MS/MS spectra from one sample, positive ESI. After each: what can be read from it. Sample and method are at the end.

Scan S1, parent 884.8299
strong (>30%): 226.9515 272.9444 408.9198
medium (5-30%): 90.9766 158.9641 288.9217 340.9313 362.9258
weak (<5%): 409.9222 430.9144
Probably not a sample metabolite as such: salt cluster ion, C12H23O24S2PNa7K2+. Confidence 0.80. tR 2.0 min.

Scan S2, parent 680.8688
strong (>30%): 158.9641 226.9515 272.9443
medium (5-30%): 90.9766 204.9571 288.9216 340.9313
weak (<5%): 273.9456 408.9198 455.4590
Likely inorganic or metal-containing ion. Confidence 0.80. tR 2.0 min.

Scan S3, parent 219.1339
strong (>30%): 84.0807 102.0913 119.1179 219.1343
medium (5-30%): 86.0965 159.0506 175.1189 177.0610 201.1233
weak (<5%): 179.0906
Tentative formulas, best first: C9H19N2O4+ 0.90. If right, neutral C9H18N2O4, [M+H]+. Assuming C9H19N2O4+: peaks explained: 201.1233 C9H17N2O3+, 119.1179 C5H15N2O+, 102.0913 C5H12NO+, 86.0965 C5H12N+, 84.0807 C5H10N+. tR 2.1 min.

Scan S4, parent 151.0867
strong (>30%): 151.0864 [C8H11N2O+ precursor]
weak (<5%): 83.0603 [C4H7N2+ (C4H4O lost)] 123.0915 [C7H11N2+ (CO lost)] 127.0501 128.0191
C8H11N2O+; most likely C8H10N2O as [M+H]+. No structure assigned. Confidence 0.87. tR 2.2 min.
Structure candidates for C8H10N2O [M+H]+, most likely first: 3-methyl-7,8-dihydro-5H-imidazo[1,2-a]pyridin-6-one, Cc1cnc2n1CC(=O)CC2: 38%; 4-(2-methyl-1H-imidazol-5-yl)but-3-enal, Cc1ncc(C=CCC=O)[nH]1: 10%; N,3-dimethyl-5-prop-2-enylidene-1,2-oxazol-4-imine, C=CC=C1ON=C(C)C1=NC: 7%; something else: 45%

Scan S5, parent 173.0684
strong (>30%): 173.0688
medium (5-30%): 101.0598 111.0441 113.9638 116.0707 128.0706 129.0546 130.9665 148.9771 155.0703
Best ion formula, uncertain: C8H10N2NaO+. Another ion of the same compound would help confirm this. tR 2.3 min.

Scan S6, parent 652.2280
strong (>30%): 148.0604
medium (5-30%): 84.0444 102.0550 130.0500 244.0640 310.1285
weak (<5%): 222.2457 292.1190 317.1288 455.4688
Fragments with one fitting formula: 148.0604 C5H10NO4+, 130.0500 C5H8NO3+, 102.0550 C4H8NO2+, 84.0444 C4H6NO+. Tentative formulas, best first: C36H34N3O9+ 0.16. tR 2.3 min.

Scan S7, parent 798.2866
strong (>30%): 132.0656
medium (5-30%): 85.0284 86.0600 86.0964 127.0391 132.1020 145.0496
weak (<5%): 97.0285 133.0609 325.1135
Fragments with one fitting formula: 145.0496 C6H9O4+, 132.1020 C6H14NO2+, 132.0656 C5H10NO3+, 127.0391 C6H7O3+, 86.0964 C5H12N+, 86.0600 C4H8NO+, 85.0284 C4H5O2+. tR 2.3 min.

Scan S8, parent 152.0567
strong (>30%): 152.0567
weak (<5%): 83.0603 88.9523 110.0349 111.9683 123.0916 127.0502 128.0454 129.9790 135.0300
Composition C5H6N5O+; not identified further. tR 2.3 min.

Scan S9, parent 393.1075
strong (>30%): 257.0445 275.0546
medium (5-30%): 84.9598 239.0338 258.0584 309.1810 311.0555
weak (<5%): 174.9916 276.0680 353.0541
Tentative formulas, best first: C21H17N2O6+ 0.47; C13H21N4O8S+ 0.10. tR 3.2 min.

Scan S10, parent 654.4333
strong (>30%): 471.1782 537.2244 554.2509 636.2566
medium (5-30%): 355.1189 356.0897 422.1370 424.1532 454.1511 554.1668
No annotation. tR 3.4 min.

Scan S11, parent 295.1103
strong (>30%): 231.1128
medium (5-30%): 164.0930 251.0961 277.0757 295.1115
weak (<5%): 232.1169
Fragments with one fitting formula: 164.0930 C7H10N5+. Tentative formulas, best first: C14H19N2O3S+ 0.09. tR 3.5 min.

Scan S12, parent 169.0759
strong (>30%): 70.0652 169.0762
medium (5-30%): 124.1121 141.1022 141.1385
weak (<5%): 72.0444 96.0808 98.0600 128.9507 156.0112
Composition C11H9N2+; not identified further. tR 3.8 min.

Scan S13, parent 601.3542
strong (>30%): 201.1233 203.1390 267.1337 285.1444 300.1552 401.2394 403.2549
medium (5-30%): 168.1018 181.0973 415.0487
Unassigned. tR 3.8 min.

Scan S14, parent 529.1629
strong (>30%): 351.0529 [C19H12ClN2O3+ (C10H14N2O lost)] 369.0634 [C19H14ClN2O4+ (C10H12N2 lost)]
medium (5-30%): 89.9673 113.8647 237.9272 333.0431 [C19H10ClN2O2+ (C10H16N2O2 lost)] 380.8788 465.1800 [C29H25N2O4+ (HClN2 lost)] 471.3430 529.1623 [C29H26ClN4O4+ precursor]
Best ion formula, uncertain: C29H26ClN4O4+. Confidence 0.74. tR 3.8 min.

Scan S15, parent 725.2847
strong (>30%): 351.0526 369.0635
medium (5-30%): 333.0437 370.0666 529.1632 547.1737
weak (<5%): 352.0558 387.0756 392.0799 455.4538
Tentative formulas, best first: C36H45N4O10S+ 0.08. tR 3.9 min.

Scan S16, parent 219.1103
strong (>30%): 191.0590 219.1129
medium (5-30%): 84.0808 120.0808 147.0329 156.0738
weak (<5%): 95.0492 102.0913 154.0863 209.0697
Fragments with one fitting formula: 154.0863 C8H12NO2+, 120.0808 C8H10N+, 102.0913 C5H12NO+, 95.0492 C6H7O+, 84.0808 C5H10N+. tR 3.9 min.

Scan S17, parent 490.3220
strong (>30%): 89.0597 [C4H9O2+] 133.0860 [C6H13O3+]
medium (5-30%): 87.0441 [C4H7O2+] 131.0704 [C6H11O3+] 177.1120 [C8H17O4+]
weak (<5%): 134.0892 221.1389 283.1141
Likely COCCOCCOCCOCCOCCOCCOCCOCCOCCOCCO (C21H44O11, [M+NH4]+). Confidence 0.71. tR 4.1 min.
Structure candidates for C21H44O11 [M+NH4]+, most likely first: COCCOCCOCCOCCOCCOCCOCCOCCOCCOCCO: 71%; something else: 29%

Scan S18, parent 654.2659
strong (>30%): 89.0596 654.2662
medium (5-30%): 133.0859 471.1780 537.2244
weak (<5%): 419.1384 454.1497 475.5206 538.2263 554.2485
Fragments with one fitting formula: 133.0859 C6H13O3+, 89.0596 C4H9O2+. tR 4.3 min.

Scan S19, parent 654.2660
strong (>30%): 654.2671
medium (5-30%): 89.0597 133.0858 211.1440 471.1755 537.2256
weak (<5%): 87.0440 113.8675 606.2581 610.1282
Fragments with one fitting formula: 133.0858 C6H13O3+, 89.0597 C4H9O2+, 87.0440 C4H7O2+. tR 4.7 min.

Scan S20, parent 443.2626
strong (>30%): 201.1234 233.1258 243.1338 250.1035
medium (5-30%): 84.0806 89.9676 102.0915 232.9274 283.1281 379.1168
Fragments with one fitting formula: 102.0915 C5H12NO+, 84.0806 C5H10N+. tR 5.1 min.

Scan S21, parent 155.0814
strong (>30%): 155.0827 [C7H11N2O2+ precursor]
medium (5-30%): 70.0652 [C4H8N+ (C3H3NO2 lost)] 113.9637 127.0865 [C6H11N2O+ (CO lost)]
weak (<5%): 72.9371 82.0651 [C5H8N+ (C2H3NO2 lost)] 90.9477 99.0916 [C5H11N2+ (C2O2 lost)] 131.9742 138.1277
Likely Cyclo-prolylglycine, O=C1NCC(=O)N2CCCC12 or a close isomer (C7H10N2O2, [M+H]+). Confidence 0.89. tR 5.2 min.
Structure candidates for C7H10N2O2 [M+H]+, most likely first: Cyclo-prolylglycine, O=C1NCC(=O)N2CCCC12: 89%; something else: 11%

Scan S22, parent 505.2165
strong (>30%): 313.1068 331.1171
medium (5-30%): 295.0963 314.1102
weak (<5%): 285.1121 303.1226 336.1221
Not annotated. tR 5.3 min.

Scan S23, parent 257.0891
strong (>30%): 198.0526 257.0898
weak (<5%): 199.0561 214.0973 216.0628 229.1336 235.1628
Tentative formulas, best first: C12H12F3N2O+ 0.17. tR 6.0 min.

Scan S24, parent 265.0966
strong (>30%): 265.0969 [C16H13N2O2+ precursor]
weak (<5%): 84.0807 206.0836 [C14H10N2+•] 225.0427 247.0865 [C16H11N2O+ (H2O lost)]
C16H13N2O2+; most likely C16H12N2O2 as [M+H]+. No structure assigned. Confidence 0.77. tR 6.1 min.
Structure candidates for C16H12N2O2 [M+H]+, most likely first: Perlolyrine, OCc1ccc(-c2nccc3c2[nH]c2ccccc23)o1: 33%; OCc1ccc(-c2nccc3[nH]c4ccccc4c23)o1: 4%; something else: 63%

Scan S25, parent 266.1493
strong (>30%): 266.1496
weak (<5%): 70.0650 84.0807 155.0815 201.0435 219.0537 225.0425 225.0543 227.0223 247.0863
Fragments with one fitting formula: 155.0815 C7H11N2O2+, 84.0807 C5H10N+, 70.0650 C4H8N+. tR 6.3 min.

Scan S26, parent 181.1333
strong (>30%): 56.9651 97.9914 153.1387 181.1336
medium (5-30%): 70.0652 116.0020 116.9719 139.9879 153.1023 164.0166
Best ion formula, uncertain: C10H17N2O+. The call may need more than this one scan. tR 6.6 min.

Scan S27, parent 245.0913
strong (>30%): 70.0650 [C4H8N+ (C9H5NO3 lost)] 120.0805 [C8H10N+ (C5H3NO3 lost)]
medium (5-30%): 98.0599 [C5H8NO+ (C8H5NO2 lost)] 154.0734 217.1332
weak (<5%): 71.0683 121.0838 131.0490 172.1118
Best ion formula, uncertain: C13H13N2O3+. Confidence 0.73. tR 6.8 min.

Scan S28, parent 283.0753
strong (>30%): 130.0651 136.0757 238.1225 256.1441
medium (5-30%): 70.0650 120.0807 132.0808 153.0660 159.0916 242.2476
Fragments with one fitting formula: 159.0916 C10H11N2+, 153.0660 C7H9N2O2+, 136.0757 C8H10NO+, 132.0808 C9H10N+, 130.0651 C9H8N+, 120.0807 C8H10N+, 70.0650 C4H8N+. tR 6.8 min.

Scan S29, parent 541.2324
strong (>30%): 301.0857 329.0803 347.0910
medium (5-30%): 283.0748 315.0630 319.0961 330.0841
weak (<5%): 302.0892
Tentative formulas, best first: C32H33N2O6+ 0.41. tR 6.9 min.

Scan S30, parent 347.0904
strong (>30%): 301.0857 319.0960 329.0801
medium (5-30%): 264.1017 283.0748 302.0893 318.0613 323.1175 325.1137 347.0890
Precursor loses H2O to 329.0801, CO to 319.0960, CH2O2 to 301.0857, CH2O2 + H2O to 283.0748. Tentative formulas, best first: C21H15O5+ 0.57; C13H19N2O7S+ 0.32; C16H16ClN4O3+ 0.11. Assuming C21H15O5+: assigned ions: 329.0801 C21H13O4+, 319.0960 C20H15O4+, 301.0857 C20H13O3+, 283.0748 C20H11O2+. tR 6.9 min.

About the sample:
Organism: Micromonospora chokoriensis
MS platform: Q Exactive
Extract: Bligh and Dyer extraction, lower layer, methanol reconstituted
Method: Q Exactive
Medium: A1 agar
Title: Micromonospora DesFerrioxamines
